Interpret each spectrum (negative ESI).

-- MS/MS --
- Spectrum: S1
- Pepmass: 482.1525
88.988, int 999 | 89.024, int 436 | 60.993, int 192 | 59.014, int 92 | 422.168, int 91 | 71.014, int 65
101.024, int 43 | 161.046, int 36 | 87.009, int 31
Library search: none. Ranked ion formulas (unconfirmed): C18H28NO14- (97% of fragment height). Small ions: 89.024 C3H5O3-, 71.014 C3H3O2-, 59.014 C2H3O2-. Possible markers: 89.024 (lactate). Energy setting: 27.5.

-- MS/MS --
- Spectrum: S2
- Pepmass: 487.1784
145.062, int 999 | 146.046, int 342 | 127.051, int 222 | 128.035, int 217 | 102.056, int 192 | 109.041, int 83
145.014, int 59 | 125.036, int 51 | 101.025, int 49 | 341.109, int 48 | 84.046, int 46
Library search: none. Formula: undetermined. Small ions: 146.046 C5H8NO4-, 145.062 C5H9N2O3-, 145.014 C5H5O5-, 128.035 C5H6NO3-, 127.051 C5H7N2O2-, 125.036 C5H5N2O2-, 109.041 C5H5N2O-, 102.056 C4H8NO2-. Energy setting: 27.5.

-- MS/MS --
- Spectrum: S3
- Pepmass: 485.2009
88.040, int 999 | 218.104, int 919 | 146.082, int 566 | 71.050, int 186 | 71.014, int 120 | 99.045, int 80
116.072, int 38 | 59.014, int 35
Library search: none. Formula: undetermined. Small ions: 146.082 C6H12NO3-, 99.045 C5H7O2-, 88.040 C3H6NO2-, 71.050 C4H7O-, 71.014 C3H3O2-. Energy setting: 27.5.

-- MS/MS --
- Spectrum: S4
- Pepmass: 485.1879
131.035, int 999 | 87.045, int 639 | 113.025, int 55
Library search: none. Ranked ion formulas (unconfirmed): C20H29N4O10- (100% of fragment height). Small ions: 131.035 C5H7O4-, 113.025 C5H5O3-, 87.045 C4H7O2-. Energy setting: 27.5.

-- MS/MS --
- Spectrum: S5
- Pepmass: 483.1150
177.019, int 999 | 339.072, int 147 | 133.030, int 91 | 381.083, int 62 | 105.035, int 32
[M-H]- of C21H24O13; a weak lead is CC(O)(CC(=O)O)CC(=O)OCC1OC(Oc2cc3ccc(=O)oc3cc2O)C(O)C(O)C1O or something close to it. Class: Coumarins and derivatives. Energy setting: 27.5.
Fragment ions: 133.030 C8H5O2- | 177.019 C9H5O4- | 339.072 C15H15O9- | 381.083 C17H17O10-
Structure candidates for C21H24O13 [M-H]-, most likely first: 0.35 CC(O)(CC(=O)O)CC(=O)OCC1OC(Oc2cc3ccc(=O)oc3cc2O)C(O)C(O)C1O | 0.65 not listed

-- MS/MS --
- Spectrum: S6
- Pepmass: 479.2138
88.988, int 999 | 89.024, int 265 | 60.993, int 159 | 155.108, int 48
Ion formula probably C21H35O12-. Energy setting: 27.5.
Fragment ions: 60.993 CHO3- | 88.988 C2HO4- | 89.024 C3H5O3- | 155.108 C9H15O2-

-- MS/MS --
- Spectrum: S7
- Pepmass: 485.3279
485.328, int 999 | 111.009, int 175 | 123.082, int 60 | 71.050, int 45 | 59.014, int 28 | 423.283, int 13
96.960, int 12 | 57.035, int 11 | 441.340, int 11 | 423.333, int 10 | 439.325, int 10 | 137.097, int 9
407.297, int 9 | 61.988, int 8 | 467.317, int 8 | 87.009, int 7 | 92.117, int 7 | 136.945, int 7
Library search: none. Formula: undetermined. Small ions: 137.097 C9H13O-, 123.082 C8H11O-, 111.009 C5H3O3-, 71.050 C4H7O-, 59.014 C2H3O2-, 57.035 C3H5O-. Energy setting: 27.5.

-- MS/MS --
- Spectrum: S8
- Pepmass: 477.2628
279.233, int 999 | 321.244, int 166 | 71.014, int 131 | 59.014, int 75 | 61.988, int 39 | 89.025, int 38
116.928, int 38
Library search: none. Formula: undetermined. Small ions: 71.014 C3H3O2-, 59.014 C2H3O2-. Energy setting: 27.5.

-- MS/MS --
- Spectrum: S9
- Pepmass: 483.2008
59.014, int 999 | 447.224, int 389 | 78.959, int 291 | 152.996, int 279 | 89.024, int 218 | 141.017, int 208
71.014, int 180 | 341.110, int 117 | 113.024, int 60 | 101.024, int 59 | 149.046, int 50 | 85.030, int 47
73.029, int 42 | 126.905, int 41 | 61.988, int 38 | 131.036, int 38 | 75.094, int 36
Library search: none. Formula: undetermined. Neutral losses: HCl to 447.224. Small ions: 113.024 C5H5O3-, 101.024 C4H5O3-, 89.024 C3H5O3-, 71.014 C3H3O2-, 59.014 C2H3O2-. Possible markers: 89.024 (lactate). Energy setting: 27.5.

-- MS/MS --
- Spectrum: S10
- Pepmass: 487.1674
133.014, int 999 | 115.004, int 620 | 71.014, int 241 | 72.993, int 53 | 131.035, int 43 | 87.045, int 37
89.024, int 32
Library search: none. Ranked ion formulas (unconfirmed): C19H27N4O11- (100% of fragment height). Small ions: 115.004 C4H3O4-, 72.993 C2HO3-, 71.014 C3H3O2-. Energy setting: 27.5.

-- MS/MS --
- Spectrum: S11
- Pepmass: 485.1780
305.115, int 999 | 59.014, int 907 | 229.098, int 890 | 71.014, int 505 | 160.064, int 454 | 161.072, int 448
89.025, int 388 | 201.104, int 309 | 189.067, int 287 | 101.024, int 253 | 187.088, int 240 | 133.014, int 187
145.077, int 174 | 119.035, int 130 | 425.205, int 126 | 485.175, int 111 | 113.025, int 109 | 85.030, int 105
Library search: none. Ranked ion formulas (unconfirmed): C21H29N2O11- (94% of fragment height); C22H33N2O6S2- (97% of fragment height). Neutral losses: C6H12O6 to 305.115, C12H20O10 to 161.072. Small ions: 145.077 C9H9N2-, 119.035 C4H7O4-, 113.025 C5H5O3-, 101.024 C4H5O3-, 89.025 C3H5O3-, 85.030 C4H5O2-, 71.014 C3H3O2-, 59.014 C2H3O2-. Possible markers: 89.025 (lactate). Energy setting: 27.5.

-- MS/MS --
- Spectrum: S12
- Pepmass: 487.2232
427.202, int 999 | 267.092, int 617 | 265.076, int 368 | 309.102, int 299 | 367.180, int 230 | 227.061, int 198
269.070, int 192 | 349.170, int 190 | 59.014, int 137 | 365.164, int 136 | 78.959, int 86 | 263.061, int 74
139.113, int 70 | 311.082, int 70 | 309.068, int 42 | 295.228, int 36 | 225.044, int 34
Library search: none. Ranked ion formulas (unconfirmed): C21H35N4O7S- (96% of fragment height). Neutral losses: C2H4O2 to 427.202. Small ions: 139.113 C9H15O-, 59.014 C2H3O2-. Energy setting: 27.5.

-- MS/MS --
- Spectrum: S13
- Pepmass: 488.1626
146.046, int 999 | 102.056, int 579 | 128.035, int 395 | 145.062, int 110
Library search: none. Ranked ion formulas (unconfirmed): C18H26N5O11- (100% of fragment height). Small ions: 146.046 C5H8NO4-, 145.062 C5H9N2O3-, 128.035 C5H6NO3-, 102.056 C4H8NO2-. Energy setting: 27.5.

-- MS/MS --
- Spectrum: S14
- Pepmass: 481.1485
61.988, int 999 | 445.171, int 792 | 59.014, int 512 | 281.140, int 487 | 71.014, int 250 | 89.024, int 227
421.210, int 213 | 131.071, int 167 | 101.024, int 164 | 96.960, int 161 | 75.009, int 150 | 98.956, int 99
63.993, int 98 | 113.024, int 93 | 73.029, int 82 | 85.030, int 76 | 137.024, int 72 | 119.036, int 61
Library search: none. Formula: undetermined. Neutral losses: HCl to 445.171. Small ions: 131.071 C6H11O3-, 113.024 C5H5O3-, 101.024 C4H5O3-, 89.024 C3H5O3-, 85.030 C4H5O2-, 75.009 C2H3O3-, 73.029 C3H5O2-, 71.014 C3H3O2-, 59.014 C2H3O2-. Possible markers: 89.024 (lactate). Energy setting: 27.5.

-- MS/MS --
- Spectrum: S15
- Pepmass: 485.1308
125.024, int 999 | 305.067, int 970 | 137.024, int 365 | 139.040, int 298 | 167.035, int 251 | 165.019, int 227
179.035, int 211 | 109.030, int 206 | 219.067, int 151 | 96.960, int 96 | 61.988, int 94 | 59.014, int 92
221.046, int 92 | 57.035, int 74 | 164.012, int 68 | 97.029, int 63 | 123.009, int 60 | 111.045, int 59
Ion formula probably C21H25O13-. Energy setting: 27.5.
Fragment ions: 57.035 C3H5O- | 59.014 C2H3O2- | 97.029 C5H5O2- | 109.030 C6H5O2- | 111.045 C6H7O2- | 125.024 C6H5O3- | 137.024 C7H5O3- | 139.040 C7H7O3- | 165.019 C8H5O4- | 167.035 C8H7O4- | 179.035 C9H7O4- | 219.067 C12H11O4- | 221.046 C11H9O5- | 305.067 C15H13O7-

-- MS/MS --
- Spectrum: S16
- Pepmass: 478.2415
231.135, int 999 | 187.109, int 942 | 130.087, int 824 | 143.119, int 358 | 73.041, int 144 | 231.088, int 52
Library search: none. Formula: undetermined. Small ions: 143.119 C7H15N2O-, 130.087 C6H12NO2-, 73.041 C2H5N2O-. Energy setting: 27.5.

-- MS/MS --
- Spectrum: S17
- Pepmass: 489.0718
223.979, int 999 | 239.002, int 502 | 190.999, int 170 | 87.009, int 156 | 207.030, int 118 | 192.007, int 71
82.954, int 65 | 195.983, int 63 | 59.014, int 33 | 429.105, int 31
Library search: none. Ranked ion formulas (unconfirmed): C20H17N4O9S- (95% of fragment height); C19H21O13S- (90% of fragment height). Small ions: 87.009 C3H3O3-. Energy setting: 27.5.

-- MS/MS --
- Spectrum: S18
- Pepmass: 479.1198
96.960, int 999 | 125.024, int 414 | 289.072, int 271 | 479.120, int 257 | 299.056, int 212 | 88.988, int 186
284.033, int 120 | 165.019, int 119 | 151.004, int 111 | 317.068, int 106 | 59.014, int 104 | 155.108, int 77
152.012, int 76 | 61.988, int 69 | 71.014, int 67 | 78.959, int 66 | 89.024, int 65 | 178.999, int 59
C22H23O12-; most likely C22H24O12 as [M-H]-. No structure assigned. Energy setting: 27.5.
Fragment ions: 59.014 C2H3O2- | 71.014 C3H3O2- | 88.988 C2HO4- | 89.024 C3H5O3- | 125.024 C6H5O3- | 155.108 C9H15O2- | 165.019 C8H5O4- | 284.033 C15H8O6-• | 289.072 C15H13O6- | 299.056 C16H11O6- | 479.120 C22H23O12- precursor

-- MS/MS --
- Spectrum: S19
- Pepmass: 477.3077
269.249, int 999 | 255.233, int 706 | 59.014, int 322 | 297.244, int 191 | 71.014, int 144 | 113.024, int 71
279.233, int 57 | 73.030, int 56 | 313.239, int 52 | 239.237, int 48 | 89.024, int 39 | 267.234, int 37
Ion formula probably C24H45O9-. Energy setting: 27.5.
Fragment ions: 59.014 C2H3O2- | 71.014 C3H3O2- | 73.030 C3H5O2- | 113.024 C5H5O3- | 239.237 C16H31O- | 255.233 C16H31O2- | 269.249 C17H33O2- | 279.233 C18H31O2- | 297.244 C18H33O3-

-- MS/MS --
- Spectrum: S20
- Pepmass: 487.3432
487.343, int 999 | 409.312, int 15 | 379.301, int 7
The ion is C30H47O5-. Energy setting: 27.5.
Fragment ions: 379.301 C27H39O- | 409.312 C28H41O2- | 487.343 C30H47O5- precursor

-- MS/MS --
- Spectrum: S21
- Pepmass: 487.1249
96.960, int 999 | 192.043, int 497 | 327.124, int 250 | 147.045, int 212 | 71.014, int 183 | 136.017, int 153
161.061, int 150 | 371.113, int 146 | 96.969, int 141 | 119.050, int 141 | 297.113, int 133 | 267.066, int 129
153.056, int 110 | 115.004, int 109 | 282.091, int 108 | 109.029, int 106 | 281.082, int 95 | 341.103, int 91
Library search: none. Formula: undetermined. Small ions: 153.056 C8H9O3-, 115.004 C4H3O4-, 109.029 C6H5O2-, 71.014 C3H3O2-. Energy setting: 27.5.

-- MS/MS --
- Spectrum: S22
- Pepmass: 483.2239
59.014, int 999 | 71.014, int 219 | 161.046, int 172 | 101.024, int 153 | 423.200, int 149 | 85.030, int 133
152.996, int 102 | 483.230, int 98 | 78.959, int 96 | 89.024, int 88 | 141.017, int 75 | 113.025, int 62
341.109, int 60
Ion formula probably C24H35O10-. Energy setting: 27.5.
Fragment ions: 59.014 C2H3O2- | 71.014 C3H3O2- | 85.030 C4H5O2- | 89.024 C3H5O3- | 101.024 C4H5O3- | 113.025 C5H5O3- | 161.046 C6H9O5- | 423.200 C22H31O8-

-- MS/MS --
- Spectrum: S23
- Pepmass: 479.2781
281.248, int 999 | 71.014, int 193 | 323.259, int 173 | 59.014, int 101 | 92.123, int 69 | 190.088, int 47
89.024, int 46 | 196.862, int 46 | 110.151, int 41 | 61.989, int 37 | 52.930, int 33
Ion formula probably C24H44ClO7-. Energy setting: 27.5.
Fragment ions: 59.014 C2H3O2- | 71.014 C3H3O2- | 89.024 C3H5O3- | 281.248 C18H33O2- | 323.259 C20H35O3-

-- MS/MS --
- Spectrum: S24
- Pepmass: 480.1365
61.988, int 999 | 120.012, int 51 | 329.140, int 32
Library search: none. Ranked ion formulas (unconfirmed): C22H27ClN3O5S- (100% of fragment height). Energy setting: 27.5.

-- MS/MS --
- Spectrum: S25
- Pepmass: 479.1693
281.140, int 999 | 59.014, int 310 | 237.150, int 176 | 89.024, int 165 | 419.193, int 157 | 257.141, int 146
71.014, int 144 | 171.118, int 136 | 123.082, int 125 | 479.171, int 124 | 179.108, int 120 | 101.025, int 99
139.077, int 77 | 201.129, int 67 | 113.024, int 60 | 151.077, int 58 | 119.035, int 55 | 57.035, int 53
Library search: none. Formula: undetermined. Small ions: 171.118 C13H15-, 151.077 C9H11O2-, 139.077 C8H11O2-, 123.082 C8H11O-, 119.035 C4H7O4-, 113.024 C5H5O3-, 101.025 C4H5O3-, 89.024 C3H5O3-, 71.014 C3H3O2-, 59.014 C2H3O2-, 57.035 C3H5O-. Possible markers: 89.024 (lactate). Energy setting: 27.5.

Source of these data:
Species named by the depositors: Manihot esculenta
Mass spectrometer: Q Exactive
Title: Reference metabolome of Manihot esculenta, several tissues, redundant spectra removed
